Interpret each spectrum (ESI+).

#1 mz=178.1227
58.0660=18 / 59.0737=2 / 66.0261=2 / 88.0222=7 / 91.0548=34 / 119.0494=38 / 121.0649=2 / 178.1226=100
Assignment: Low-mass fragments fit 121.0649 C8H9O+, 91.0548 C7H7+. Often a marker: 91.0548 (benzyl or tropylium); isomers are possible. No confident formula. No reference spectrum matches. Eluted at 162 s.

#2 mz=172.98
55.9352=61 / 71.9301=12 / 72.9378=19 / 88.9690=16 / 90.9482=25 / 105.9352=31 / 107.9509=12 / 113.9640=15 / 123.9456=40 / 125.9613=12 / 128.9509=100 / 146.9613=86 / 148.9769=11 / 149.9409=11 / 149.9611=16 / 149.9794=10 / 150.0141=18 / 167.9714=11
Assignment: Likely inorganic or metal-containing ion. Eluted at 162 s.

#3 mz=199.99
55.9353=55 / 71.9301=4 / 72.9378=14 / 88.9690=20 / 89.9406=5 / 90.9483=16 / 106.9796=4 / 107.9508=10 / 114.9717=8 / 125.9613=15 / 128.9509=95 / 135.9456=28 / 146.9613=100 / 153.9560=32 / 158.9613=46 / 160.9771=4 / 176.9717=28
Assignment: Likely inorganic or metal-containing ion. Eluted at 162 s.

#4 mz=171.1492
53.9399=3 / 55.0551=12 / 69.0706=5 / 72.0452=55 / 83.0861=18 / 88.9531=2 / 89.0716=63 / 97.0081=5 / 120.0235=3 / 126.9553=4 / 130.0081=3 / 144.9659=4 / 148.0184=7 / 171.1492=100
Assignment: Low-mass fragments fit 89.0716 C3H9N2O+, 83.0861 C6H11+. No confident formula. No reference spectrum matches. Eluted at 163 s.

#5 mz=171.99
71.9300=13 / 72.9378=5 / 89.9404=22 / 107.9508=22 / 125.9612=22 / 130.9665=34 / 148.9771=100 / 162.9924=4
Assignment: Likely inorganic or metal-containing ion. Eluted at 163 s.

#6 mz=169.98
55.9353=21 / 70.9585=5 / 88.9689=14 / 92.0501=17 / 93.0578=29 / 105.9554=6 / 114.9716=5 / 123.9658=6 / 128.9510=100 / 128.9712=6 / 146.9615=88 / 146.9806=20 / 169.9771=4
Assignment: Likely inorganic or metal-containing ion. Eluted at 163 s.

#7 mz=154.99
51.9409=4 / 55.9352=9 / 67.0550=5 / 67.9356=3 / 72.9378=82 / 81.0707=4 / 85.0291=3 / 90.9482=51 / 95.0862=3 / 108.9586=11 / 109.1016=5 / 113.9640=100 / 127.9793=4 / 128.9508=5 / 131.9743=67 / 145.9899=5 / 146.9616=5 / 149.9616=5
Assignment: Likely inorganic or metal-containing ion. Eluted at 163 s.

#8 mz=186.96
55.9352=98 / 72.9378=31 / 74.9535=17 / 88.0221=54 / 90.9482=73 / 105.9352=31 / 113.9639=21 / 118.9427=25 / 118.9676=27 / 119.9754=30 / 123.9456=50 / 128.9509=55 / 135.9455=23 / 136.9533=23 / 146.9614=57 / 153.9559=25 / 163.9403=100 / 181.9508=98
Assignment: Likely inorganic or metal-containing ion. Eluted at 163 s.

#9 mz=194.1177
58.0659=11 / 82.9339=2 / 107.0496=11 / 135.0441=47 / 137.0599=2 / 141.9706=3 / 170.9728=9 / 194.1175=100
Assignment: Low-mass fragments fit 137.0599 C8H9O2+, 107.0496 C7H7O+. No confident formula. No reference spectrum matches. Eluted at 164 s.

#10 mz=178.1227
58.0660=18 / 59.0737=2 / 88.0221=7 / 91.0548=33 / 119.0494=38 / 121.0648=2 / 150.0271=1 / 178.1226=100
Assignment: Low-mass fragments fit 121.0648 C8H9O+, 91.0548 C7H7+. Often a marker: 91.0548 (benzyl or tropylium); isomers are possible. No confident formula. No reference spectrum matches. Eluted at 164 s.

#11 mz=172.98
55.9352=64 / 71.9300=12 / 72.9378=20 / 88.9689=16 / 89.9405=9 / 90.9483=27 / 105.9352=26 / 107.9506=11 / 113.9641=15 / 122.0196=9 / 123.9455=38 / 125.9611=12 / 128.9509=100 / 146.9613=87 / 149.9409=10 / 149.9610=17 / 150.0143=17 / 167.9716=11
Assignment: Likely inorganic or metal-containing ion. Eluted at 164 s.

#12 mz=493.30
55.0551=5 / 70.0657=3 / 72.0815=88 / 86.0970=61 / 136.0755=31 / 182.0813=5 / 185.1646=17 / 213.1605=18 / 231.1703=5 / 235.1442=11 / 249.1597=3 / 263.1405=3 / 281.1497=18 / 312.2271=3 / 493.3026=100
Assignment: Low-mass fragments fit 136.0755 C8H10NO+, 86.0970 C5H12N+. Often a marker: 136.0755 (tyrosine immonium), 86.0970 (leucine or isoleucine immonium); isomers are possible. No confident formula. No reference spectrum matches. Eluted at 164 s.

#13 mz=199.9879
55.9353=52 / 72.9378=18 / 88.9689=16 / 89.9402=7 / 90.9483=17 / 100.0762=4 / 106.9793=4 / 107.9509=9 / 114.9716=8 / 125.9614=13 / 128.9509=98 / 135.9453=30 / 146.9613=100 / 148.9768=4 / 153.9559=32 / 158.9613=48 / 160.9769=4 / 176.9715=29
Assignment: Likely inorganic or metal-containing ion. Eluted at 164 s.

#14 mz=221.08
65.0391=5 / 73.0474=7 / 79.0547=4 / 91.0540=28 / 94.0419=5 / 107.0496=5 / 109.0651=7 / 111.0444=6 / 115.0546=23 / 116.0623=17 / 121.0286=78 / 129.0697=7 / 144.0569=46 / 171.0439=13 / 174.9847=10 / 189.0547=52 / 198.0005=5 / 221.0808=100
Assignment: Low-mass fragments fit 129.0697 C10H9+, 115.0546 C9H7+, 111.0444 C6H7O2+, 109.0651 C7H9O+, 107.0496 C7H7O+, 91.0540 C7H7+, 79.0547 C6H7+, 65.0391 C5H5+. Often a marker: 91.0540 (benzyl or tropylium); isomers are possible. No confident formula. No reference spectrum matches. Eluted at 165 s.

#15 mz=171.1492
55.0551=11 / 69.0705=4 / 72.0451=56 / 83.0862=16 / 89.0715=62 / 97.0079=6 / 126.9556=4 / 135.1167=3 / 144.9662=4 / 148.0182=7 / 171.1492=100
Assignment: Low-mass fragments fit 89.0715 C3H9N2O+, 69.0705 C5H9+. No confident formula. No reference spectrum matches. Eluted at 165 s.

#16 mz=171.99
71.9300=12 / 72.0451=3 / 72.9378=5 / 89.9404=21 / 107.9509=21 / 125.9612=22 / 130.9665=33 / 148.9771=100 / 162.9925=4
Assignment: Likely inorganic or metal-containing ion. Eluted at 165 s.

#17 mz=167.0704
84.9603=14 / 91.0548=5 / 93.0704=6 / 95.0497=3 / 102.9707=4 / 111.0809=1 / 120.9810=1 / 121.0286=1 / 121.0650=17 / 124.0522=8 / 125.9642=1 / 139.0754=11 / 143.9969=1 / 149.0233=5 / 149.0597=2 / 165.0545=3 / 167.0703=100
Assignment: Low-mass fragments fit 121.0650 C8H9O+, 95.0497 C6H7O+, 93.0704 C7H9+, 91.0548 C7H7+. Often a marker: 91.0548 (benzyl or tropylium); isomers are possible. No confident formula. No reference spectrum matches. Eluted at 165 s.

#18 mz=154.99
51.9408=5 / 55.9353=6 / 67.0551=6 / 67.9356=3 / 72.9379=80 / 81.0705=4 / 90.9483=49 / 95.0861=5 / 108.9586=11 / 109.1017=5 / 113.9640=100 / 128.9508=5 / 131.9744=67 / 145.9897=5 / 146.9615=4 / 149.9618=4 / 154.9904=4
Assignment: Likely inorganic or metal-containing ion. Eluted at 166 s.

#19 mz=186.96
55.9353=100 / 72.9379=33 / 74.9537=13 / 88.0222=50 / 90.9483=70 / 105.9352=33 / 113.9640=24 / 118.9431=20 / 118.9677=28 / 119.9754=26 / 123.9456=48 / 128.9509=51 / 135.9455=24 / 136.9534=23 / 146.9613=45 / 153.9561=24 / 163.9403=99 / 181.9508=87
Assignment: Likely inorganic or metal-containing ion. Eluted at 166 s.

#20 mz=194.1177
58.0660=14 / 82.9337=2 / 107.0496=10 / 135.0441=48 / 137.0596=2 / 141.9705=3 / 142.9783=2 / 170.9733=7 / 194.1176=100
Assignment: Low-mass fragments fit 107.0496 C7H7O+. No confident formula. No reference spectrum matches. Eluted at 166 s.

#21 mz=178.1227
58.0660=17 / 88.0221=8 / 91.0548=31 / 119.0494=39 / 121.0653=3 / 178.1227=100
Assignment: Low-mass fragments fit 121.0653 C8H9O+, 91.0548 C7H7+. Often a marker: 91.0548 (benzyl or tropylium); isomers are possible. No confident formula. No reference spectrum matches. Eluted at 166 s.

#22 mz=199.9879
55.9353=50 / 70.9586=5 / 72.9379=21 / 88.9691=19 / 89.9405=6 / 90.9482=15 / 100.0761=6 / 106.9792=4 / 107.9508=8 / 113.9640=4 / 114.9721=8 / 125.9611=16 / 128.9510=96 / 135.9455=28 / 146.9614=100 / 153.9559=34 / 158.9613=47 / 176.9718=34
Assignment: Likely inorganic or metal-containing ion. Eluted at 167 s.

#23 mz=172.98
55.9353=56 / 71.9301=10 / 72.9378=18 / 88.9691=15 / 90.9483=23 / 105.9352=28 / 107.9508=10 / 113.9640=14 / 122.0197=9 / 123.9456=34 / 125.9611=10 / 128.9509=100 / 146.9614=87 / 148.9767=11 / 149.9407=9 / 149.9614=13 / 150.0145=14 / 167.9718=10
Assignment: Likely inorganic or metal-containing ion. Eluted at 167 s.

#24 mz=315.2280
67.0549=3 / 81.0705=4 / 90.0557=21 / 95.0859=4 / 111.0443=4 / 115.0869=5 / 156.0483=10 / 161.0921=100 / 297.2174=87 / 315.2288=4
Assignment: Low-mass fragments fit 161.0921 C6H13N2O3+. No confident formula. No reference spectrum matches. Eluted at 168 s.

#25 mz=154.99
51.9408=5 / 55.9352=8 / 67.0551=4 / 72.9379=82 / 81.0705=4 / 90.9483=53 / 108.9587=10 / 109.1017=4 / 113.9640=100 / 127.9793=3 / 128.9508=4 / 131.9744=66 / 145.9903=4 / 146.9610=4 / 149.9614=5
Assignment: Likely inorganic or metal-containing ion. Eluted at 168 s.

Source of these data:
Sample origin: Penicillium viridicatum
Acquired on: Q Exactive Plus
Preparation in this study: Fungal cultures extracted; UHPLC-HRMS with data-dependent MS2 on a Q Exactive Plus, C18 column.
Method: UHPLC-HRMS ddMS2 C18 Q Exactive Plus
Project: environmental fungi dataset 01
